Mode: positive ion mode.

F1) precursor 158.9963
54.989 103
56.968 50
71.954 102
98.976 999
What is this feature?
Likely inorganic or metal-containing ion. Confidence 0.80. Observed at 775 s.

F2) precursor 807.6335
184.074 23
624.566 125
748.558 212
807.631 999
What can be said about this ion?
Composition C45H89N2NaO6P+; not identified further. Observed at 452 s.

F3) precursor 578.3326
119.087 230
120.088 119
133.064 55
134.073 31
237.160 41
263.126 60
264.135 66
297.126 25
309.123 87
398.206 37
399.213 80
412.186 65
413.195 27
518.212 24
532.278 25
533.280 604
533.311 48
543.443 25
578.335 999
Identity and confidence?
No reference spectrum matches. Formula: undetermined. Losses from the precursor: C2H7N to 533.280. Fragments with one fitting formula: 119.087 C9H11+. Observed at 135 s.

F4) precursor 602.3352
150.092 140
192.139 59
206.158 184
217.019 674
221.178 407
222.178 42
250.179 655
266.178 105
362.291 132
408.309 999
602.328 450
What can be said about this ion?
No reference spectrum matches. Ranked ion formulas (unconfirmed): C30H52NO9S+ (96% of fragment height). Fragments with one fitting formula: 150.092 C9H12NO+. Observed at 205 s.

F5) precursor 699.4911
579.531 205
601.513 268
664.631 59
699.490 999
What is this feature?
Composition C37H73NaO8P+; not identified further. A better scan would help confirm this. Observed at 759 s.

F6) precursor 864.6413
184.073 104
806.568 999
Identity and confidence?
Ion formula probably C50H91NO8P+. Confidence 0.62. Observed at 366 s.
Annotated peaks: 184.073 C5H15NO4P+; 806.568 C46H81NO8P+ (loss of C4H10)

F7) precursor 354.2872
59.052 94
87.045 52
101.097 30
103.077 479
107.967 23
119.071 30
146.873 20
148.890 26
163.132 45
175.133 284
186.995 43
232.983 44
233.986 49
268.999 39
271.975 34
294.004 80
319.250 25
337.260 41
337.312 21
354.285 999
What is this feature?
Ion C17H40NO6+, likely [M+NH4]+ of C17H36O6; structure open. Confidence 0.82. Observed at 965 s.
Annotated peaks: 87.045 C4H7O2+; 101.097 C6H13O+; 103.077 C5H11O2+; 119.071 C5H11O3+; 163.132 C8H19O3+ (loss of C9H21NO3); 175.133 C9H19O3+ (loss of C8H21NO3); 319.250 C17H35O5+ (loss of H2O + NH3); 337.260 C17H37O6+ (loss of NH3); 354.285 C17H40NO6+ precursor
Possible structures for C17H36O6 [M+NH4]+ (probability): 0.39 CCCCOCCOCCOCOCCOCCOCCCC; 0.61 something else

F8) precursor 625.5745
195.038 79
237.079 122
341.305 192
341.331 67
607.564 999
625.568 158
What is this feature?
Ion formula probably C39H77O5+. Observed at 591 s.
Annotated peaks: 341.305 C21H41O3+; 607.564 C39H75O4+ (loss of H2O)

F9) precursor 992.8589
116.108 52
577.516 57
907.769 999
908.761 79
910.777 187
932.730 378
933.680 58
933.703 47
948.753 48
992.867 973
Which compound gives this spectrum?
Ion formula probably C64H114NO6+. Likely class: Glycerolipids. Confidence 0.76. Observed at 639 s.
Annotated peaks: 907.769 C58H101NO6+•; 910.777 C62H102O4+•; 992.867 C64H114NO6+ precursor

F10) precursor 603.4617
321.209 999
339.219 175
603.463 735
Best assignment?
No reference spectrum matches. Ranked ion formulas (unconfirmed): C37H63O6+ (87% of fragment height). Observed at 153 s.

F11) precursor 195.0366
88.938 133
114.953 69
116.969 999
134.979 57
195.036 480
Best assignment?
Likely inorganic or metal-containing ion. Confidence 0.80. Observed at 248 s.

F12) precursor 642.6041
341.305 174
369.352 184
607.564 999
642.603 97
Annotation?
Ion formula probably C39H80NO5+. Observed at 666 s.
Annotated peaks: 341.305 C21H41O3+; 607.564 C39H75O4+ (loss of H2O + NH3); 642.603 C39H80NO5+ precursor

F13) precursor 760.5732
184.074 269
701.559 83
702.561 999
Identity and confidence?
Tentatively the lipid PC 34:2 (C42H80NO8P, [M+H]+). The selected precursor is its M+2 isotope peak. Confidence 0.55. Observed at 324 s.

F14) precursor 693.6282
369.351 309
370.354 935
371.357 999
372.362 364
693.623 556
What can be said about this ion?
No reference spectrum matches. Ranked ion formulas (unconfirmed): C46H81N2O2+ (85% of fragment height). Observed at 640 s.

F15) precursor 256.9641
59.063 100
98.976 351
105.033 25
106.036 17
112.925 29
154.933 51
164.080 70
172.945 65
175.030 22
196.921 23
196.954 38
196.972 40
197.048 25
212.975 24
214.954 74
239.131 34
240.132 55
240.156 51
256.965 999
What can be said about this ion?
Likely inorganic or metal-containing ion. Confidence 0.80. Observed at 933 s.

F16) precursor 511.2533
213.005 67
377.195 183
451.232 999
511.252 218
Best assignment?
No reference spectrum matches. Ranked ion formulas (unconfirmed): C26H39O10+ (84% of fragment height). Observed at 170 s.

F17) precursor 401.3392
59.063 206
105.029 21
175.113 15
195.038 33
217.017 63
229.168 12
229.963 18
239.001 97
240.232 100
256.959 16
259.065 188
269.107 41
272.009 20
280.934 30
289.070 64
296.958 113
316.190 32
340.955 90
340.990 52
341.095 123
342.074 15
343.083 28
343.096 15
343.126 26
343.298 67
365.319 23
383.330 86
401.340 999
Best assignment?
Ion formula probably C27H45O2+. This spectrum alone may not be enough to confirm it. Observed at 786 s.

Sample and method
Sample origin: Homo sapiens
Method: positive mode QTOF
Material: fasted plasma
Clinical group: healthy control
Data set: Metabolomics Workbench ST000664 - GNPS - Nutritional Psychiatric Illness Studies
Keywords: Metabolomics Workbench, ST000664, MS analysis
